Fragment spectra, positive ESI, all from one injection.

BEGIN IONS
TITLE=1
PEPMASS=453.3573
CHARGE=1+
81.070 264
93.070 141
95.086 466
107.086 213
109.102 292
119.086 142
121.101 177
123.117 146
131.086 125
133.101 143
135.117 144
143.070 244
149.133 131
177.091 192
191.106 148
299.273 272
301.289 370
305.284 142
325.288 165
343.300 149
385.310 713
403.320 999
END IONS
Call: Best ion formula, uncertain: C27H49O5+. Observed at 693 s.
Peak formulas, by exact mass: 81.070: C6H9+ | 93.070: C7H9+ | 95.086: C7H11+ | 107.086: C8H11+ | 109.102: C8H13+ | 119.086: C9H11+ | 121.101: C9H13+ | 123.117: C9H15+ | 131.086: C10H11+ | 133.101: C10H13+ | 135.117: C10H15+ | 143.070: C7H11O3+ | 149.133: C11H17+ | 177.091: C11H13O2+ | 191.106: C12H15O2+ | 301.289: C22H37+ | 305.284: C21H37O+ | 343.300: C24H39O+ | 385.310: C26H41O2+ loss of CH8O3 | 403.320: C26H43O3+ loss of CH6O2

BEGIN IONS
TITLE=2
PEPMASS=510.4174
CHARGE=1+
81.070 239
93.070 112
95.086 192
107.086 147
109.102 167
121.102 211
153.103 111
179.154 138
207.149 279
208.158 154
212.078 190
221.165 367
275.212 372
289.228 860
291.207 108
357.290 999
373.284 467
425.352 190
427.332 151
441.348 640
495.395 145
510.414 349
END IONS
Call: Small ions: 153.103 C8H13N2O+, 121.102 C9H13+, 109.102 C8H13+, 107.086 C8H11+, 95.086 C7H11+, 93.070 C7H9+, 81.070 C6H9+. Formula: undetermined. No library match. Observed at 698 s.

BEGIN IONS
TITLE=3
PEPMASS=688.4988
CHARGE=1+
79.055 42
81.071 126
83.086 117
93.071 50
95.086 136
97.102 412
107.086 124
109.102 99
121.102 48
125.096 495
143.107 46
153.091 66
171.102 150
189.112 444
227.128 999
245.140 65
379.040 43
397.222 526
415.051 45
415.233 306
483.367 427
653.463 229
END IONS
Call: Best ion formula, uncertain: C37H70NO10+. Observed at 699 s.
Peak formulas, by exact mass: 79.055: C6H7+ | 81.071: C6H9+ | 83.086: C6H11+ | 93.071: C7H9+ | 95.086: C7H11+ | 97.102: C7H13+ | 107.086: C8H11+ | 109.102: C8H13+ | 121.102: C9H13+ | 125.096: C8H13O+ | 143.107: C8H15O2+ | 153.091: C9H13O2+ | 171.102: C9H15O3+ | 189.112: C9H17O4+ | 227.128: C12H19O4+ | 245.140: C12H21O5+ | 415.233: C21H35O8+ | 653.463: C37H65O9+ loss of H2O + NH3

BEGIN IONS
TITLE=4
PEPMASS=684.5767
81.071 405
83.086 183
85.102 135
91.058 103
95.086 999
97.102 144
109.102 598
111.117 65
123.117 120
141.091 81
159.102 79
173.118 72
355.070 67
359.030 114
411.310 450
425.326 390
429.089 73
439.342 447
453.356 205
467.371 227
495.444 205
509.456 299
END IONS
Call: Likely formula C40H74O7 ([M+NH4]+, ion C40H78NO7+). Observed at 714 s.
Peak formulas, by exact mass: 81.071: C6H9+ | 83.086: C6H11+ | 85.102: C6H13+ | 95.086: C7H11+ | 97.102: C7H13+ | 109.102: C8H13+ | 111.117: C8H15+ | 123.117: C9H15+ | 141.091: C8H13O2+ | 159.102: C8H15O3+ | 173.118: C9H17O3+ | 425.326: C25H45O5+ | 439.342: C26H47O5+ | 495.444: C31H59O4+

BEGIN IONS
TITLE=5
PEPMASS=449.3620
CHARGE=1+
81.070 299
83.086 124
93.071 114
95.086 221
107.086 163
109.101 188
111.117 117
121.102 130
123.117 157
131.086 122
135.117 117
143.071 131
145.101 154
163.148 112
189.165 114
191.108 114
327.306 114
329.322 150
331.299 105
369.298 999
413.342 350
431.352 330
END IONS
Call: Ion formula C28H49O4+; adduct and structure open. Observed at 716 s.
Peak formulas, by exact mass: 81.070: C6H9+ | 83.086: C6H11+ | 93.071: C7H9+ | 95.086: C7H11+ | 107.086: C8H11+ | 109.101: C8H13+ | 111.117: C8H15+ | 121.102: C9H13+ | 123.117: C9H15+ | 131.086: C10H11+ | 135.117: C10H15+ | 143.071: C7H11O3+ | 145.101: C11H13+ | 163.148: C12H19+ | 189.165: C14H21+ | 191.108: C12H15O2+ | 327.306: C24H39+ | 329.322: C24H41+ | 413.342: C28H45O2+ loss of 2 H2O | 431.352: C28H47O3+ loss of H2O

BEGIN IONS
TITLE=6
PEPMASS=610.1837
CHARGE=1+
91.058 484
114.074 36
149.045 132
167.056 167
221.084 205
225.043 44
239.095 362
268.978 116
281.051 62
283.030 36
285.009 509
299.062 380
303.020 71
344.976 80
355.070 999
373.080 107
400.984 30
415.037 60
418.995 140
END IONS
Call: Reads as siloxane background ion. Observed at 720 s.

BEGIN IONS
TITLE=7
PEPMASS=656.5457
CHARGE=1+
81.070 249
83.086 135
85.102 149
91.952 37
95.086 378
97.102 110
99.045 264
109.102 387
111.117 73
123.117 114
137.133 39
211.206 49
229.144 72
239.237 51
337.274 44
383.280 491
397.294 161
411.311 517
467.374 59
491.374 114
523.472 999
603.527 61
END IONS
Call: Best ion formula, uncertain: C38H74NO7+. Observed at 720 s.
Peak formulas, by exact mass: 81.070: C6H9+ | 83.086: C6H11+ | 85.102: C6H13+ | 95.086: C7H11+ | 97.102: C7H13+ | 99.045: C5H7O2+ | 109.102: C8H13+ | 111.117: C8H15+ | 123.117: C9H15+ | 211.206: C14H27O+ | 229.144: C12H21O4+ | 239.237: C16H31O+ | 337.274: C21H37O3+ | 383.280: C22H39O5+ | 411.311: C24H43O5+ | 467.374: C28H51O5+ | 523.472: C33H63O4+

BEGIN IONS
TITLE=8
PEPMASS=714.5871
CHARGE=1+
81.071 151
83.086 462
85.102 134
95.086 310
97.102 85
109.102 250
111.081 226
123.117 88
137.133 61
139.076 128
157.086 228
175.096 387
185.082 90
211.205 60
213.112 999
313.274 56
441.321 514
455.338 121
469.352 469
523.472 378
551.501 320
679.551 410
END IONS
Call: Best ion formula, uncertain: C41H80NO8+. Observed at 722 s.
Peak formulas, by exact mass: 81.071: C6H9+ | 83.086: C6H11+ | 85.102: C6H13+ | 95.086: C7H11+ | 97.102: C7H13+ | 109.102: C8H13+ | 111.081: C7H11O+ | 123.117: C9H15+ | 137.133: C10H17+ | 139.076: C8H11O2+ | 157.086: C8H13O3+ | 175.096: C8H15O4+ | 185.082: C9H13O4+ | 211.205: C14H27O+ | 213.112: C11H17O4+ | 313.274: C19H37O3+ | 441.321: C25H45O6+ | 455.338: C26H47O6+ | 523.472: C33H63O4+ | 679.551: C41H75O7+ loss of H2O + NH3

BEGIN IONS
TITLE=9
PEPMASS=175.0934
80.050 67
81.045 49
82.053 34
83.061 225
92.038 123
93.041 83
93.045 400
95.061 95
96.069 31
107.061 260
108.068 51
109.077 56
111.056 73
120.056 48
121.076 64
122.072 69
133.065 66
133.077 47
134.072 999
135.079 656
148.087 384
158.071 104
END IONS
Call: Formula: undetermined. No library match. Observed at 736 s.

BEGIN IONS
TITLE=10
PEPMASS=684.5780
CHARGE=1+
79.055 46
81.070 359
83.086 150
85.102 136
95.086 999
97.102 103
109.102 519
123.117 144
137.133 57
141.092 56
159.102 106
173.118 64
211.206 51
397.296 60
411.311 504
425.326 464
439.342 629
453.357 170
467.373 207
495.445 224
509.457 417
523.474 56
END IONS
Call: Likely formula C40H74O7 ([M+NH4]+, ion C40H78NO7+). Observed at 749 s.
Peak formulas, by exact mass: 79.055: C6H7+ | 81.070: C6H9+ | 83.086: C6H11+ | 85.102: C6H13+ | 95.086: C7H11+ | 97.102: C7H13+ | 109.102: C8H13+ | 123.117: C9H15+ | 137.133: C10H17+ | 141.092: C8H13O2+ | 159.102: C8H15O3+ | 173.118: C9H17O3+ | 211.206: C14H27O+ | 397.296: C23H41O5+ | 411.311: C24H43O5+ | 425.326: C25H45O5+ | 439.342: C26H47O5+ | 453.357: C27H49O5+ | 467.373: C28H51O5+ | 509.457: C32H61O4+ | 523.474: C33H63O4+

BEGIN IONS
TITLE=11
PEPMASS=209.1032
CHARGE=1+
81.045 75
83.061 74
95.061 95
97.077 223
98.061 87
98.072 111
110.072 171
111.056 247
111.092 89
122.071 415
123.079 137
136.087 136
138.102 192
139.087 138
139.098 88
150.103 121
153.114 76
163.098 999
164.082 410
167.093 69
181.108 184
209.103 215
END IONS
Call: Likely formula C9H12N4O2 ([M+H]+, ion C9H13N4O2+). Observed at 759 s.
Peak formulas, by exact mass: 81.045: C4H5N2+ | 83.061: C4H7N2+ | 95.061: C5H7N2+ | 97.077: C5H9N2+ | 98.061: C5H8NO+ | 98.072: C4H8N3+ | 110.072: C5H8N3+ loss of C4H5NO2 | 111.056: C5H7N2O+ loss of C4H6N2O | 111.092: C6H11N2+ loss of C3H2N2O2 | 122.071: C6H8N3+ loss of C3H5NO2 | 136.087: C7H10N3+ loss of C2H3NO2 | 138.102: C7H12N3+ loss of C2HNO2 | 139.087: C7H11N2O+ loss of C2H2N2O | 139.098: C6H11N4+ loss of C3H2O2 | 150.103: C8H12N3+ loss of CHNO2 | 153.114: C7H13N4+ loss of C2O2 | 163.098: C8H11N4+ loss of CH2O2 | 164.082: C8H10N3O+ loss of CH3NO | 167.093: C7H11N4O+ loss of C2H2O | 181.108: C8H13N4O+ loss of CO | 209.103: precursor

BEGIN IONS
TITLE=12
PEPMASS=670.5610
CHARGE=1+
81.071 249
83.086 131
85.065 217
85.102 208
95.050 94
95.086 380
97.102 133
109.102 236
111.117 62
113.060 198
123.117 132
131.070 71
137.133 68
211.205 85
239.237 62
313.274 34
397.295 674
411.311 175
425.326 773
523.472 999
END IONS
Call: Best ion formula, uncertain: C39H76NO7+. Observed at 769 s.
Peak formulas, by exact mass: 81.071: C6H9+ | 83.086: C6H11+ | 85.065: C5H9O+ | 85.102: C6H13+ | 95.050: C6H7O+ | 95.086: C7H11+ | 97.102: C7H13+ | 109.102: C8H13+ | 111.117: C8H15+ | 113.060: C6H9O2+ | 123.117: C9H15+ | 131.070: C6H11O3+ | 137.133: C10H17+ | 211.205: C14H27O+ | 239.237: C16H31O+ | 397.295: C23H41O5+ | 411.311: C24H43O5+ | 425.326: C25H45O5+ | 523.472: C33H63O4+

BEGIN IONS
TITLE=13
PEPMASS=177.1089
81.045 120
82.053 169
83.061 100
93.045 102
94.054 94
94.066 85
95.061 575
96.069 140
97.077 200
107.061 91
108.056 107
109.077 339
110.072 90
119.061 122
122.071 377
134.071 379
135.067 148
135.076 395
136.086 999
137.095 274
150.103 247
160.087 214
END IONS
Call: Formula: undetermined. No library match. Observed at 781 s.

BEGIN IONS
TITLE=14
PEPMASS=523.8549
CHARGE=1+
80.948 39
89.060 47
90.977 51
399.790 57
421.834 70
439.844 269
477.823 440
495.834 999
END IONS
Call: Reads as inorganic or metal-containing ion. Observed at 783 s.

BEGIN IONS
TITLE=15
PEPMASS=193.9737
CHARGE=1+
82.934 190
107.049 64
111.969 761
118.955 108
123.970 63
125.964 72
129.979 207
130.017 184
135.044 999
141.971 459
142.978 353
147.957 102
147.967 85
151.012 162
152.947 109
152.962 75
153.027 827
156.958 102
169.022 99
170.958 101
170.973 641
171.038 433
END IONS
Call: Reads as inorganic or metal-containing ion. Observed at 800 s.

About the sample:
Acquired on: Q Exactive
Study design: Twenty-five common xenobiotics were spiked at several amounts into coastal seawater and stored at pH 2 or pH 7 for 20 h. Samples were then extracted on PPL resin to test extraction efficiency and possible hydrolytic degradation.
Sample metadata: run type: blank
Data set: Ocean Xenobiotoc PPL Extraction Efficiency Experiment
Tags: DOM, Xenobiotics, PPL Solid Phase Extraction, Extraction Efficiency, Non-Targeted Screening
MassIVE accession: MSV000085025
